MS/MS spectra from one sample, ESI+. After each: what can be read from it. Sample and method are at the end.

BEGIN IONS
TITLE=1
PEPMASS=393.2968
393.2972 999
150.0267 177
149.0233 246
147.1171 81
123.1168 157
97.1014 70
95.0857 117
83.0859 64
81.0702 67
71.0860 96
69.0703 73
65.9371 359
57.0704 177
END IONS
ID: Likely formula C22H42O4 ([M+Na]+, ion C22H42NaO4+). Class: Fatty Acyls. This ion alone may not settle the call. Confidence 0.92. RT 1576 s.
Peak formulas, by exact mass: 393.2972 = C22H42NaO4+ precursor | 147.1171 = C11H15+ | 123.1168 = C9H15+ | 97.1014 = C7H13+ | 95.0857 = C7H11+ | 83.0859 = C6H11+ | 81.0702 = C6H9+ | 71.0860 = C5H11+ | 69.0703 = C5H9+ | 57.0704 = C4H9+

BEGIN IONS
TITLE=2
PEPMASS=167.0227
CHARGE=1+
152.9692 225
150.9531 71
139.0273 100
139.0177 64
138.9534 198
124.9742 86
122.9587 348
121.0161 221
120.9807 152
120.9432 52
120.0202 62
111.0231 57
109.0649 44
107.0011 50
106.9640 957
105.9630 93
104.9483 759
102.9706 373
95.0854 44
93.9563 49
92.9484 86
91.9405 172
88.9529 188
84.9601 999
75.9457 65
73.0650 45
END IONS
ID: Likely inorganic or metal-containing ion. Confidence 0.80. RT 1577 s.

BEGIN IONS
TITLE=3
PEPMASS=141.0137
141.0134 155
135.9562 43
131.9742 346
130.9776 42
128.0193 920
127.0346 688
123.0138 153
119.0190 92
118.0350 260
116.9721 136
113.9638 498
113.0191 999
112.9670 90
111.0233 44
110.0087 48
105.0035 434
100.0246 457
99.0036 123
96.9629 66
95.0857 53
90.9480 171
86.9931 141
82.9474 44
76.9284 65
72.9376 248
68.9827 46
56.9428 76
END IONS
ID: Likely inorganic or metal-containing ion. A better scan would help confirm this. Confidence 0.78. RT 1577 s.

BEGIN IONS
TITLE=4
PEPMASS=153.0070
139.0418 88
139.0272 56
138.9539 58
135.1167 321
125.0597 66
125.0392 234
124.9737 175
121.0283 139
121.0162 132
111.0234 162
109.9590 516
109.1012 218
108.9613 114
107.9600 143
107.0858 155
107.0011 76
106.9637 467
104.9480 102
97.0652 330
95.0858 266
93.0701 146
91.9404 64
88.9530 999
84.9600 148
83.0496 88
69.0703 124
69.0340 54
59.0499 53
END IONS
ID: No formula scored well. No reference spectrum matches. RT 1577 s.

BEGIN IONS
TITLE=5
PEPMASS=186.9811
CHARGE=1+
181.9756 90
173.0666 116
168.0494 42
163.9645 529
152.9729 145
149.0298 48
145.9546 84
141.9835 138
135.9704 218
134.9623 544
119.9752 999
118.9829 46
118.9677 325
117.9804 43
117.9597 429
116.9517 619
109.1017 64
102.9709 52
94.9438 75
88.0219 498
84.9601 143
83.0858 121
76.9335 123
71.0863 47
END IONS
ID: Likely inorganic or metal-containing ion. Confidence 0.80. RT 1578 s.

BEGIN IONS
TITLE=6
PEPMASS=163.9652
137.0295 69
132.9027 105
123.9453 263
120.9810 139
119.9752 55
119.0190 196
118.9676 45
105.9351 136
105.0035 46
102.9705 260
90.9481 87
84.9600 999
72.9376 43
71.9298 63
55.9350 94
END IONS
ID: Likely inorganic or metal-containing ion. Confidence 0.80. RT 1578 s.

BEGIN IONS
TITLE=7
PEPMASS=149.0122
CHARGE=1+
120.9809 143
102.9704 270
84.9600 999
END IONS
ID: Reads as calcium adduct ion (CaC3H9O4+). Confidence 0.72. RT 1579 s.

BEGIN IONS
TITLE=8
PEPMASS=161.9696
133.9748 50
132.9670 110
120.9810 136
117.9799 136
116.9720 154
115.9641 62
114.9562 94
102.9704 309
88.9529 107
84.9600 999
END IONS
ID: Likely inorganic or metal-containing ion. Confidence 0.80. RT 1579 s.

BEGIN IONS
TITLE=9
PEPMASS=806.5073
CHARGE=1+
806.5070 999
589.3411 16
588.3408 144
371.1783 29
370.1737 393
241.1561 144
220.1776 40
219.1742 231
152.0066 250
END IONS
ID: Tentatively Irganox 3114, CC(C)(C)c1cc(Cn2c(=O)n(Cc3cc(C(C)(C)C)c(O)c(C(C)(C)C)c3)c(=O)n(Cc3cc(C(C)(C)C)c(O)c(C(C)(C)C)c3)c2=O)cc(C(C)(C)C)c1O (C48H69N3O6, [M+Na]+). Class: Benzene and substituted derivatives. Confidence 0.68. RT 1580 s.
Peak formulas, by exact mass: 806.5070 = C48H69N3NaO6+ precursor | 589.3411 = C37H46N2NaO3+ | 588.3408 = C33H47N3NaO5+ | 370.1737 = C18H25N3NaO4+ | 219.1742 = C15H23O+ | 152.0066 = C3H3N3NaO3+
Candidates for C48H69N3O6 [M+Na]+, with the chance of each: Irganox 3114, CC(C)(C)c1cc(Cn2c(=O)n(Cc3cc(C(C)(C)C)c(O)c(C(C)(C)C)c3)c(=O)n(Cc3cc(C(C)(C)C)c(O)c(C(C)(C)C)c3)c2=O)cc(C(C)(C)C)c1O 68% | none of these 32%

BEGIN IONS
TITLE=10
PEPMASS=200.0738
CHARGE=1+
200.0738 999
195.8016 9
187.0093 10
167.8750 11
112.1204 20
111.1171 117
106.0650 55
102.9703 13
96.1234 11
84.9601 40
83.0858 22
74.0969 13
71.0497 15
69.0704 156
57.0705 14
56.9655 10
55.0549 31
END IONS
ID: Small ions: 106.0650 C7H8N+, 83.0858 C6H11+, 74.0969 C4H12N+, 71.0497 C4H7O+, 69.0704 C5H9+, 57.0705 C4H9+, 55.0549 C4H7+. No formula scored well. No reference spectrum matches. RT 1582 s.

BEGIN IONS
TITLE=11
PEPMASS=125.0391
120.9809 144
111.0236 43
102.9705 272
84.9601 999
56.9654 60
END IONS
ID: Likely inorganic or metal-containing ion. Confidence 0.80. RT 1583 s.

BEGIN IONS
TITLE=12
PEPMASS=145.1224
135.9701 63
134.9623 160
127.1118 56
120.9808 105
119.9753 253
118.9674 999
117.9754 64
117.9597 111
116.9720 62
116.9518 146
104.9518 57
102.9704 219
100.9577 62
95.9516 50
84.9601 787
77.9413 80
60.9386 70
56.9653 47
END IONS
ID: Likely formula C8H16O2 ([M+H]+, ion C8H17O2+). Some main peaks are unassigned, so the spectrum may be mixed. RT 1584 s.

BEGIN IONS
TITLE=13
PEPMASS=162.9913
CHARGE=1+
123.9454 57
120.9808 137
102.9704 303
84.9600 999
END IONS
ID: Likely inorganic or metal-containing ion. Confidence 0.80. RT 1584 s.

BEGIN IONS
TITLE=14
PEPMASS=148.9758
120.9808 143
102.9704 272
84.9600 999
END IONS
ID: Losses from the precursor: CO to 120.9808, CH2O2 to 102.9704, CH2O2 + H2O to 84.9600. No formula scored well. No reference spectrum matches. RT 1585 s.

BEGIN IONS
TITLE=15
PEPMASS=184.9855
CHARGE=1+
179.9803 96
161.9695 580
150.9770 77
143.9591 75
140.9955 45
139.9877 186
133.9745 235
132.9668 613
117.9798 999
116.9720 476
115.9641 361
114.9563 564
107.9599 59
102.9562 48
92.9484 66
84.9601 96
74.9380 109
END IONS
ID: Likely inorganic or metal-containing ion. Confidence 0.80. RT 1585 s.

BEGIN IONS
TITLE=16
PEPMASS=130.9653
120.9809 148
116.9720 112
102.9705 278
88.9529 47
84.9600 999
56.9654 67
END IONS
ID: Likely inorganic or metal-containing ion. Confidence 0.80. RT 1587 s.

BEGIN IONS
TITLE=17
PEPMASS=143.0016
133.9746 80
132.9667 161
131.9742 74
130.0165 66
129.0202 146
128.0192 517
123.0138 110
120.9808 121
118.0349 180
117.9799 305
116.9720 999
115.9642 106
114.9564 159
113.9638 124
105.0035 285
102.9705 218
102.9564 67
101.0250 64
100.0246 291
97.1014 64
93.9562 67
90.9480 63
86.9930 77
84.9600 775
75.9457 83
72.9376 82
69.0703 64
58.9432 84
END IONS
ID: Likely inorganic or metal-containing ion. Confidence 0.80. RT 1588 s.

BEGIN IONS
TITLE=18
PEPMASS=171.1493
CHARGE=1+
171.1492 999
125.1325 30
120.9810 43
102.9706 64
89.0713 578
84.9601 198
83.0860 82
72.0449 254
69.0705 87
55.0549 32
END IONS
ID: Tentatively 3-Cyclohexyl-1,1-dimethylurea, CN(C)C(=O)NC1CCCCC1 (C9H18N2O, [M+H]+). Confidence 0.62. RT 1590 s.
Peak formulas, by exact mass: 171.1492 = C9H19N2O+ precursor | 89.0713 = C3H9N2O+ | 83.0860 = C6H11+ | 72.0449 = C3H6NO+ | 69.0705 = C5H9+ | 55.0549 = C4H7+
Candidates for C9H18N2O [M+H]+, with the chance of each: 3-Cyclohexyl-1,1-dimethylurea, CN(C)C(=O)NC1CCCCC1 62% | none of these 38%

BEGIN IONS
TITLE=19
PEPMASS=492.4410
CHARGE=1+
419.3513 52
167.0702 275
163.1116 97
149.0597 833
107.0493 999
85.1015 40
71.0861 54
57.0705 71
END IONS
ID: [M+NH4]+ of C31H54O3; a weak lead is octadecyl 3-(3-tert-butyl-4-hydroxyphenyl)propanoate, CCCCCCCCCCCCCCCCCCOC(=O)CCc1ccc(O)c(C(C)(C)C)c1 or something close to it. Confidence 0.53. RT 1591 s.
Peak formulas, by exact mass: 419.3513 = C27H47O3+ | 167.0702 = C9H11O3+ | 163.1116 = C11H15O+ | 149.0597 = C9H9O2+ | 107.0493 = C7H7O+ | 85.1015 = C6H13+ | 71.0861 = C5H11+ | 57.0705 = C4H9+
Candidates for C31H54O3 [M+NH4]+, with the chance of each: octadecyl 3-(3-tert-butyl-4-hydroxyphenyl)propanoate, CCCCCCCCCCCCCCCCCCOC(=O)CCc1ccc(O)c(C(C)(C)C)c1 53% | tetradecyl 3-(3,5-ditert-butyl-4-hydroxyphenyl)propanoate, CCCCCCCCCCCCCCOC(=O)CCc1cc(C(C)(C)C)c(O)c(C(C)(C)C)c1 4% | none of these 43%

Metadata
Source: Pavona decussata
Instrument: ThermoTM Q-ExactiveTM mass spectrometer
Study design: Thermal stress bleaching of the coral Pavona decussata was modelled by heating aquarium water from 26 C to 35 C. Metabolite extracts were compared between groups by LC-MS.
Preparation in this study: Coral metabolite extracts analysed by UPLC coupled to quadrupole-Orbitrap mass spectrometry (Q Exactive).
Material: coral
Title: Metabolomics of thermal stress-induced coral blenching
